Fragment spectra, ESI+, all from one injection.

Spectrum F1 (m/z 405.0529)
55.054 0.22 = C4H7+ | 100.996 0.27 | 152.062 0.48 = C12H8+• | 184.033 1.00 | 185.042 0.68 = C12H9S+ | 208.996 0.11 | 219.002 0.42 = C12H8ClS+ | 260.062 0.15 | 261.071 0.41 | 264.050 0.08
Tentative composition C24H18ClS2+. Estimated probability 0.75. tR 11.1 min.

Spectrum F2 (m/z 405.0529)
115.055 0.31 = C9H7+ | 185.042 0.65 = C12H9S+ | 187.039 0.39 | 216.006 0.54 = C12H8S2+• | 217.017 0.26 | 219.003 1.00 = C12H8ClS+ | 260.065 0.39 = C18H12S+• | 328.015 1.00 = C18H13ClS2+• | 330.012 0.41 | 333.156 0.30
Tentative composition C24H18ClS2+. Estimated probability 0.65. tR 11.2 min.
Candidates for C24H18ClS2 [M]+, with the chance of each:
Clc1ccc(Sc2ccc([S+](c3ccccc3)c3ccccc3)cc2)cc1 (in silico), p=0.06
Clc1cc([S+](c2ccccc2)c2ccccc2)ccc1Sc1ccccc1 (in silico), p=0.05
Clc1cc(Sc2ccccc2)ccc1[S+](c1ccccc1)c1ccccc1 (in silico), p=0.03
(4-chlorophenyl)-phenyl-(4-phenylsulfanylphenyl)sulfanium, Clc1ccc([S+](c2ccccc2)c2ccc(Sc3ccccc3)cc2)cc1, p=0.03
none of these, p=0.83

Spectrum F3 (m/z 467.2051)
242.954 0.28 | 258.239 0.20 | 311.093 0.30 = C18H15O5+ | 312.094 0.15 | 355.077 0.37 = C17H16NaO7+ | 467.206 1.00 = precursor
Tentative composition C25H32NaO7+. This scan alone may not settle the call. Estimated probability 0.76. tR 11.1 min.

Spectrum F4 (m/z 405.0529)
57.069 0.79 = C4H9+ | 105.070 0.70 = C8H9+ | 186.028 0.40 | 186.049 0.74 = C12H10S+• | 217.013 0.49 = C12H9S2+ | 219.005 0.48 | 249.112 0.72 | 328.013 1.00 = C18H13ClS2+• | 329.022 0.44 = C18H14ClS2+ | 330.013 0.96
Tentative composition C24H18ClS2+. This scan alone may not settle the call. Estimated probability 0.74. tR 11.2 min.

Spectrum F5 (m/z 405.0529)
141.068 0.14 | 184.033 0.39 = C12H8S+• | 185.041 1.00 = C12H9S+ | 186.048 0.51 | 219.005 0.26 | 252.089 0.32 | 261.066 0.18 | 296.044 0.20 | 328.015 0.66 = C18H13ClS2+• | 329.018 0.34 = C21H10ClS+
C24H18ClS2+; most likely C24H18ClS2 as [M]+. No structure assigned. Estimated probability 0.74. tR 11.1 min.
Candidates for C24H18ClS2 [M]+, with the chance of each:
(4-chlorophenyl)-phenyl-(4-phenylsulfanylphenyl)sulfanium, Clc1ccc([S+](c2ccccc2)c2ccc(Sc3ccccc3)cc2)cc1, p=0.07
Clc1cc([S+](c2ccccc2)c2ccccc2)ccc1Sc1ccccc1 (in silico), p=0.03
none of these, p=0.90

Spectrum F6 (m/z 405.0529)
141.069 0.23 = C11H9+ | 184.034 0.54 = C12H8S+• | 185.041 0.97 = C12H9S+ | 186.050 0.27 = C12H10S+• | 219.002 0.24 = C12H8ClS+ | 253.969 0.34 | 263.074 0.37 | 297.031 0.30 | 328.015 1.00 = C18H13ClS2+• | 331.010 0.30
Tentative composition C24H18ClS2+. This scan alone may not settle the call. Estimated probability 0.74. tR 11.2 min.

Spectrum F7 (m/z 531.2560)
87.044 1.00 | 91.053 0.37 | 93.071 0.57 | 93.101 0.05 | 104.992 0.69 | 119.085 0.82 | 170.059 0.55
By mass alone: 91.053 C7H7+, 87.044 C4H7O2+. Commonly read as 91.053 (benzyl or tropylium), though other structures fit. tR 11.1 min.

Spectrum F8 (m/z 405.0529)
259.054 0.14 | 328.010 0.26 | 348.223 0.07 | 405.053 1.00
Tentative composition C24H18ClS2+. This scan alone may not settle the call. Estimated probability 0.74. tR 11.1 min.

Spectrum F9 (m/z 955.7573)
64.977 0.16 | 355.249 0.49 = C20H35O5+ | 587.424 0.07 | 613.503 0.05 | 657.492 0.09 | 686.222 0.09 | 820.555 0.13 | 864.826 0.06 | 955.755 1.00 = precursor
Tentative composition C57H104NaO9+. tR 11.1 min.

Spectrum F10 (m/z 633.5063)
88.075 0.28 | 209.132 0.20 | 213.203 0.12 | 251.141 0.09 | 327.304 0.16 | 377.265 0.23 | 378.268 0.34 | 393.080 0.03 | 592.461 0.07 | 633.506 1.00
Tentative composition C34H69N2O8+. This scan alone may not settle the call. tR 11.1 min.

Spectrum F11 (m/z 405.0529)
217.011 0.12 | 252.971 0.09 | 328.014 0.20 = C18H13ClS2+• | 330.012 0.11 | 331.010 0.10 | 405.054 1.00 = precursor
Tentative composition C24H18ClS2+. This scan alone may not settle the call. Estimated probability 0.74. tR 11.2 min.

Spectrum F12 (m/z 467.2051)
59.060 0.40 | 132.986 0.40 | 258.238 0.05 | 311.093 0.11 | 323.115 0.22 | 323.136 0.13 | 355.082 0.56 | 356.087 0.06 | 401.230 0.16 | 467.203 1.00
Tentative composition C25H32NaO7+. This scan alone may not settle the call. tR 11.0 min.

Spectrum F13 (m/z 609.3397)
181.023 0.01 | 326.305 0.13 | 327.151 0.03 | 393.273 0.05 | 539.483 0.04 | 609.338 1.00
Tentative composition C34H50NaO8+. This scan alone may not settle the call. tR 11.1 min.

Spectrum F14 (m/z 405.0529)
152.062 0.20 = C12H8+• | 152.094 0.01 | 262.083 0.07 | 328.014 0.10 = C18H13ClS2+• | 329.021 0.05 = C18H14ClS2+ | 330.018 0.02 | 331.997 0.01 | 348.158 0.06 | 405.054 1.00 = precursor
Tentative composition C24H18ClS2+. This scan alone may not settle the call. Estimated probability 0.74. tR 11.2 min.

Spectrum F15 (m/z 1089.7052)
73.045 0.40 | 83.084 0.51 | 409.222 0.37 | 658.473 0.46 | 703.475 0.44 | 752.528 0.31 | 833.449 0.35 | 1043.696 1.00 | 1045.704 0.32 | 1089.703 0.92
Precursor loses CH2O2 to 1043.696. tR 11.2 min.

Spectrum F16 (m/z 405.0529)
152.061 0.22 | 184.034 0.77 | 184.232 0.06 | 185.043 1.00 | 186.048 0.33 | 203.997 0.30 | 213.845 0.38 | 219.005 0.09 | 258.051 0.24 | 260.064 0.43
Tentative composition C24H18ClS2+. This scan alone may not settle the call. tR 11.2 min.

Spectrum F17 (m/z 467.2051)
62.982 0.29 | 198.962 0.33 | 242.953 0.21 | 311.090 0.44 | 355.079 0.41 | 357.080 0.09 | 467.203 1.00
Tentative composition C25H32NaO7+. This scan alone may not settle the call. tR 11.1 min.

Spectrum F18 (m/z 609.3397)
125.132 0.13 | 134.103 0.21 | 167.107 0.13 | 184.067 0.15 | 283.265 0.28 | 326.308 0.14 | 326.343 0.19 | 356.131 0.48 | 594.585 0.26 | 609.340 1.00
Tentative composition C34H50NaO8+. This scan alone may not settle the call. Much of the strong signal is not assigned to this ion. tR 11.1 min.

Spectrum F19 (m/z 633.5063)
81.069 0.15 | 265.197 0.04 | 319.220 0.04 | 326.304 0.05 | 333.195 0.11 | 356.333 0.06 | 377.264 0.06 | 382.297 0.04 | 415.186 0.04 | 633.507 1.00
Tentative composition C34H69N2O8+. This scan alone may not settle the call. tR 11.1 min.

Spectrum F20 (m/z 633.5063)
151.054 0.13 = C12H7+ | 326.306 0.15 = C20H40NO2+ | 558.834 0.07 | 633.508 1.00 = precursor
Tentative composition C34H69N2O8+. This scan alone may not settle the call. Estimated probability 0.70. tR 11.2 min.
Candidates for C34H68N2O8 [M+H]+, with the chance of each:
rhizochalin, CC(N)C(O)CCCCCCCC(=O)CCCCCCCCCCCCCCC(OC1OC(CO)C(O)C(O)C1O)C(C)N, p=0.36
none of these, p=0.64

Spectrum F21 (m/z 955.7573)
57.034 0.58 = C3H5O+ | 83.085 0.33 = C6H11+ | 123.118 0.38 | 443.351 0.39 | 571.233 0.53 | 657.505 1.00 | 658.511 0.32 | 659.512 0.56 = C37H71O9+ | 863.490 0.69 | 955.757 0.88 = precursor
Tentative composition C57H104NaO9+. tR 11.2 min.

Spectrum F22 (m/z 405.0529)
141.061 0.20 | 142.971 0.14 = C6H4ClS+ | 151.054 0.20 = C12H7+ | 153.066 0.15 | 184.035 1.00 = C12H8S+• | 185.042 0.22 = C12H9S+ | 186.045 0.16 | 221.000 0.18 | 230.101 0.14 | 260.062 0.25
Tentative composition C24H18ClS2+. This scan alone may not settle the call. Estimated probability 0.74. tR 11.2 min.

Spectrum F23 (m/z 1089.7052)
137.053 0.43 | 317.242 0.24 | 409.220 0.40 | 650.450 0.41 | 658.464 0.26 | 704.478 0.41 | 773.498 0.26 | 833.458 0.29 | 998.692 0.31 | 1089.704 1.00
No confident match or formula. tR 11.2 min.

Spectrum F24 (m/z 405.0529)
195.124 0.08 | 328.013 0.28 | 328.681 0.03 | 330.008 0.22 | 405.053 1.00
Tentative composition C24H18ClS2+. This scan alone may not settle the call. tR 11.1 min.

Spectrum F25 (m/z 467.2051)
177.113 0.29 | 198.967 0.19 | 199.966 0.39 | 311.089 0.23 = C16H16NaO5+ | 355.080 0.58 = C17H16NaO7+ | 467.203 1.00 = precursor
Tentative composition C25H32NaO7+. This scan alone may not settle the call. Estimated probability 0.82. tR 11.1 min.

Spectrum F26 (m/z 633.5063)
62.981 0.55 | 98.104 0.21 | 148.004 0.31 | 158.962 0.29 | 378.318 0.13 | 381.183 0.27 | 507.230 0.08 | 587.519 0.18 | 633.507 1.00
Tentative composition C34H69N2O8+. This scan alone may not settle the call. tR 11.2 min.

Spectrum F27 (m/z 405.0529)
141.069 0.08 | 155.072 0.15 | 184.032 0.11 | 185.041 1.00 = C12H9S+ | 186.043 0.21 | 219.000 0.26 | 249.963 0.13 | 260.067 0.08 | 328.014 0.44 = C18H13ClS2+• | 331.012 0.08
C24H18ClS2+; most likely C24H18ClS2 as [M]+. No structure assigned. Estimated probability 0.73. tR 11.1 min.
Candidates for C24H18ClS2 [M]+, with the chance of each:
(4-chlorophenyl)-phenyl-(4-phenylsulfanylphenyl)sulfanium, Clc1ccc([S+](c2ccccc2)c2ccc(Sc3ccccc3)cc2)cc1, p=0.07
Clc1cc([S+](c2ccccc2)c2ccccc2)ccc1Sc1ccccc1 (in silico), p=0.03
none of these, p=0.90

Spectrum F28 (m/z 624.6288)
70.064 0.12 = C4H8N+ | 311.293 1.00 = C20H39O2+ | 312.298 0.22 | 340.362 0.09 | 341.357 0.07 | 358.364 0.09 | 569.272 0.17 | 570.377 0.17 | 584.536 0.06 | 624.631 0.45 = precursor
The ion is C40H82NO3+. Likely class: Fatty Acyls. This scan alone may not settle the call. Estimated probability 0.97. tR 11.2 min.
Candidates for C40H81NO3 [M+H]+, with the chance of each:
2-[2-hydroxyethyl(octadecyl)amino]ethyl octadecanoate, CCCCCCCCCCCCCCCCCCN(CCO)CCOC(=O)CCCCCCCCCCCCCCCCC, p=0.21
none of these, p=0.79

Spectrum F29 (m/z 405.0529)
152.060 0.27 | 184.030 0.29 | 185.043 1.00 = C12H9S+ | 186.025 0.25 | 218.999 0.42 | 221.000 0.63 | 229.106 0.19 | 298.039 0.35 | 327.002 0.27 | 328.011 0.35
Tentative composition C24H18ClS2+. This scan alone may not settle the call. Estimated probability 0.74. tR 11.3 min.

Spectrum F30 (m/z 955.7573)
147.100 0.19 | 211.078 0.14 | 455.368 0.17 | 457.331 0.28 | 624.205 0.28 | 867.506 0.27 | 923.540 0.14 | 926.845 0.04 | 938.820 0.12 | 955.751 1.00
Tentative composition C57H104NaO9+. This scan alone may not settle the call. tR 11.2 min.

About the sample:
Source: Tunicata
Acquired on: 6545 Q-TOF LC/MS
Preparation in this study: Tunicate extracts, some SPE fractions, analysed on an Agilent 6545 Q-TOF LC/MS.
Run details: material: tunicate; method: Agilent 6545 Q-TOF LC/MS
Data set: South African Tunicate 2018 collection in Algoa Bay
